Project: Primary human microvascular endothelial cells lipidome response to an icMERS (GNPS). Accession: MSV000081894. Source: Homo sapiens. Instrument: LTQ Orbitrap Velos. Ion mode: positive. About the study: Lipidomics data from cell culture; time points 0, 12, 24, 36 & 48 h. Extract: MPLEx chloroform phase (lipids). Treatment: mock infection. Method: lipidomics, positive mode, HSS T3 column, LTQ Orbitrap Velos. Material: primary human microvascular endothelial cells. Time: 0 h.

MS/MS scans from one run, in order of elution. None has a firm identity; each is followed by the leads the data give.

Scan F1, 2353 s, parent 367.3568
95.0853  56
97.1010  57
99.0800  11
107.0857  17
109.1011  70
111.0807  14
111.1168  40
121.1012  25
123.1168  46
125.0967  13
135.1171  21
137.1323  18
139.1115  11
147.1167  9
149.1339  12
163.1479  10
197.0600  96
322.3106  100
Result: Likely formula C24H46O2 ([M+H]+, ion C24H47O2+). Estimated probability 0.90.
Fragment ions: m/z 95.0853 C7H11+; m/z 97.1010 C7H13+; m/z 99.0800 C6H11O+; m/z 107.0857 C8H11+; m/z 109.1011 C8H13+; m/z 111.0807 C7H11O+; m/z 111.1168 C8H15+; m/z 121.1012 C9H13+; m/z 123.1168 C9H15+; m/z 125.0967 C8H13O+; m/z 135.1171 C10H15+; m/z 137.1323 C10H17+; m/z 139.1115 C9H15O+; m/z 147.1167 C11H15+; m/z 163.1479 C12H19+

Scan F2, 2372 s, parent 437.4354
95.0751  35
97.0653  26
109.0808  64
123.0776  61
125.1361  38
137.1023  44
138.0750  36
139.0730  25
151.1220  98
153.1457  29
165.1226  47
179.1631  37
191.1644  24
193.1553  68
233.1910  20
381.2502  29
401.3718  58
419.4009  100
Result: Composition C29H57O2+; not identified further. A better scan would help confirm this. Much of the strong signal is not assigned to this ion.

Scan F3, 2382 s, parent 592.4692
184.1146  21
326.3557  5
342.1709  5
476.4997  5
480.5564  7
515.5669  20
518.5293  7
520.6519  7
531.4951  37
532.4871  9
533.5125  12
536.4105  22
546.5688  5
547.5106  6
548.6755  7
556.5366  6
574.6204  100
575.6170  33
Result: Composition C32H67NO6P+; not identified further. A better scan would help confirm this. Much of the strong signal is not assigned to this ion.

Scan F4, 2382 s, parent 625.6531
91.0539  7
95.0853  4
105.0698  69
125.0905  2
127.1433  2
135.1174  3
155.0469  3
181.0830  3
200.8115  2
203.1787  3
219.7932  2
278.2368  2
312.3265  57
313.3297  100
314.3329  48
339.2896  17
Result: Possibly a dimer of the ion at 313.3297. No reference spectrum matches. Formula: undetermined. Fragments with one fitting formula: 105.0698 C8H9+, 91.0539 C7H7+.

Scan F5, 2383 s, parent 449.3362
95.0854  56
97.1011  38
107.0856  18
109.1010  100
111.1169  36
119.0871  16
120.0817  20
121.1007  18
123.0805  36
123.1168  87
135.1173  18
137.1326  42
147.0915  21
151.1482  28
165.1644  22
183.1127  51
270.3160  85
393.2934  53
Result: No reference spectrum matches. Candidate ion formulas, none certain: C26H45N2O4+ (83% of fragment height). Fragments with one fitting formula: 165.1644 C12H21+, 151.1482 C11H19+, 147.0915 C9H11N2+, 137.1326 C10H17+, 135.1173 C10H15+, 123.1168 C9H15+, 123.0805 C8H11O+, 121.1007 C9H13+, 111.1169 C8H15+, 109.1010 C8H13+, 107.0856 C8H11+, 97.1011 C7H13+, 95.0854 C7H11+.

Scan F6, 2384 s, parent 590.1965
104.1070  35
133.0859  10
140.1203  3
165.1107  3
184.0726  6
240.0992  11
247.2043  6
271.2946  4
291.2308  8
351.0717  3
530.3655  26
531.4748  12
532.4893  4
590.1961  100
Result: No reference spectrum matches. Formula: undetermined. Fragments with one fitting formula: 133.0859 C6H13O3+, 104.1070 C5H14NO+. Often a marker: 133.0859 (polyethylene glycol unit), 104.1070 (choline); isomers are possible.

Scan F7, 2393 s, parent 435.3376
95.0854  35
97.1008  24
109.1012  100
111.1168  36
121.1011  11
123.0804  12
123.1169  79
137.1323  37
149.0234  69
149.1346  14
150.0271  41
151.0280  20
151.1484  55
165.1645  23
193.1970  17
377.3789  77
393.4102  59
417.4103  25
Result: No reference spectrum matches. Formula: undetermined. Fragments with one fitting formula: 165.1645 C12H21+, 151.1484 C11H19+, 137.1323 C10H17+, 123.1169 C9H15+, 123.0804 C8H11O+, 121.1011 C9H13+, 111.1168 C8H15+, 109.1012 C8H13+, 97.1008 C7H13+, 95.0854 C7H11+.

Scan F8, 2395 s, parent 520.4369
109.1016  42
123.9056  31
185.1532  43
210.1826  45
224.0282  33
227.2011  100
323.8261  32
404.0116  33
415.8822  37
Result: Tentative composition C32H58NO4+.

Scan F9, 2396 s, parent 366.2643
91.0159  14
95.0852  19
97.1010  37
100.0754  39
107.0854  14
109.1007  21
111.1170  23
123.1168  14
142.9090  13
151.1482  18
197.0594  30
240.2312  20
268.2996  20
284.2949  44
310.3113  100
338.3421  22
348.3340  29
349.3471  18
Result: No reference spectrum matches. Formula: undetermined. Fragments with one fitting formula: 151.1482 C11H19+, 123.1168 C9H15+, 111.1170 C8H15+, 109.1007 C8H13+, 107.0854 C8H11+, 97.1010 C7H13+, 95.0852 C7H11+.

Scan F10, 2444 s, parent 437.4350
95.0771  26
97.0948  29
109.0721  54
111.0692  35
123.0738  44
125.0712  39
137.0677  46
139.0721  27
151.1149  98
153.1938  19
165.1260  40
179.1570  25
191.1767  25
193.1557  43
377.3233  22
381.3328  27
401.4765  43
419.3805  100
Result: Composition C29H57O2+; not identified further. A better scan would help confirm this. Much of the strong signal is not assigned to this ion.

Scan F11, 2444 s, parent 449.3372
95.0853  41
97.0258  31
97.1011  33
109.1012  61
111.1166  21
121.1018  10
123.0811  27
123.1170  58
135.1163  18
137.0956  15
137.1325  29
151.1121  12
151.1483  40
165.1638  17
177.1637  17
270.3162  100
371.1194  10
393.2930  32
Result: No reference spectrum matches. Candidate ion formulas, none certain: C26H45N2O4+ (80% of fragment height). Top candidate: [M+H]+ of C26H44N2O4. Under C26H45N2O4+: assigned ions: 270.3162 C18H40N+, 177.1637 C13H21+, 165.1638 C12H21+, 151.1483 C11H19+, 151.1121 C10H15O+, 137.1325 C10H17+, 137.0956 C9H13O+, 135.1163 C10H15+, 123.1170 C9H15+, 123.0811 C8H11O+, 121.1018 C9H13+, 111.1166 C8H15+, 109.1012 C8H13+, 97.1011 C7H13+, 95.0853 C7H11+.

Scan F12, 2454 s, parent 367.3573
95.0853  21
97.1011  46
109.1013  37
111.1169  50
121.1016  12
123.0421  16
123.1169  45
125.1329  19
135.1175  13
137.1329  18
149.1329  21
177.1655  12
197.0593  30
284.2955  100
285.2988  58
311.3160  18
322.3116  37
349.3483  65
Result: Likely formula C24H46O2 ([M+H]+, ion C24H47O2+). Estimated probability 0.73.
Fragment ions: m/z 95.0853 C7H11+; m/z 97.1011 C7H13+; m/z 109.1013 C8H13+; m/z 111.1169 C8H15+; m/z 121.1016 C9H13+; m/z 123.1169 C9H15+; m/z 125.1329 C9H17+; m/z 135.1175 C10H15+; m/z 137.1329 C10H17+; m/z 149.1329 C11H17+; m/z 349.3483 C24H45O+ (loss of H2O)

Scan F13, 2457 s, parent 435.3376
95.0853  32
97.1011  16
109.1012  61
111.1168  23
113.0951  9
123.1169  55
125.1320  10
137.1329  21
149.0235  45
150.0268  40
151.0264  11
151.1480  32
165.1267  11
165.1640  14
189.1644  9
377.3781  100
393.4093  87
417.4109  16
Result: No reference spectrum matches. Formula: undetermined. Fragments with one fitting formula: 165.1640 C12H21+, 151.1480 C11H19+, 137.1329 C10H17+, 125.1320 C9H17+, 123.1169 C9H15+, 111.1168 C8H15+, 109.1012 C8H13+, 97.1011 C7H13+, 95.0853 C7H11+.

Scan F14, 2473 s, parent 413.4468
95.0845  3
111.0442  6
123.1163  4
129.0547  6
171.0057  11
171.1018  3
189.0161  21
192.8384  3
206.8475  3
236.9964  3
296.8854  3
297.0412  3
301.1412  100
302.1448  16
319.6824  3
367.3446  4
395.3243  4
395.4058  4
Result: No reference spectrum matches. Formula: undetermined. Fragments with one fitting formula: 129.0547 C6H9O3+, 111.0442 C6H7O2+.

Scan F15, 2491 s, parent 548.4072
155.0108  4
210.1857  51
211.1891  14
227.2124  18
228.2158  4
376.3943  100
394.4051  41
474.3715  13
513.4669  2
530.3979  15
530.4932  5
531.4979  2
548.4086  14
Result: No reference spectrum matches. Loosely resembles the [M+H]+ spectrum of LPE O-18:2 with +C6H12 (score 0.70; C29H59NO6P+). Candidate ion formulas, none certain: C31H54N3O5+ (73% of fragment height). Neutral losses: H2O to 530.3979.
